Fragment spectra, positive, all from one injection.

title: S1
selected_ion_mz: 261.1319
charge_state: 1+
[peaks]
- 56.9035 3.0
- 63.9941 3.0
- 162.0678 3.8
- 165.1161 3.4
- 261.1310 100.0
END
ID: Ion formula probably C10H22NaO6+. This ion alone may not settle the call. Observed at 8.9 min.

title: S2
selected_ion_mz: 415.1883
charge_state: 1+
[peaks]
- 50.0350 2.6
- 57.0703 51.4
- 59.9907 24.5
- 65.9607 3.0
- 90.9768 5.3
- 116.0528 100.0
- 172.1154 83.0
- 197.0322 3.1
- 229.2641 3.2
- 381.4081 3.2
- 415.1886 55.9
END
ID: Ion formula probably C18H36N2NaOS3+. This ion alone may not settle the call. Estimated probability 0.70. Observed at 8.9 min.
Assigned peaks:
415.1886 C18H36N2NaOS3+ precursor
172.1154 C9H18NS+
116.0528 C5H10NS+
59.9907 CH2NS+
57.0703 C4H9+

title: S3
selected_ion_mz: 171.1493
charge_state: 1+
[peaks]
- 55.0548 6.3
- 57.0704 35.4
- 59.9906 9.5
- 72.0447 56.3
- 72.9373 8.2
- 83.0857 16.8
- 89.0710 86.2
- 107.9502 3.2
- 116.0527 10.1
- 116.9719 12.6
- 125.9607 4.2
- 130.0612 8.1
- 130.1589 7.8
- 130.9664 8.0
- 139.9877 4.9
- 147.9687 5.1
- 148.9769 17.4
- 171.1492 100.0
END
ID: Tentatively 3-Cyclohexyl-1,1-dimethylurea, CN(C)C(=O)NC1CCCCC1 (C9H18N2O, [M+H]+). Estimated probability 0.57. Observed at 8.9 min.
Ranked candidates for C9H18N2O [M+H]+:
3-Cyclohexyl-1,1-dimethylurea, CN(C)C(=O)NC1CCCCC1, p=0.57
none of these, p=0.43
Assigned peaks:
171.1492 C9H19N2O+ precursor
89.0710 C3H9N2O+ loss of C6H10
83.0857 C6H11+ loss of C3H8N2O
72.0447 C3H6NO+ loss of C6H13N
57.0704 C4H9+ loss of C5H10N2O
55.0548 C4H7+ loss of C5H12N2O

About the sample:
Source given for the study: food fermentation metagenome
MS platform: Q Exactive
Preparation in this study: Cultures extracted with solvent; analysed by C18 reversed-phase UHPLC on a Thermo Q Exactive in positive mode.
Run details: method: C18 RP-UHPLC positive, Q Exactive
Title: cheese cultures - Jan 2018
Repository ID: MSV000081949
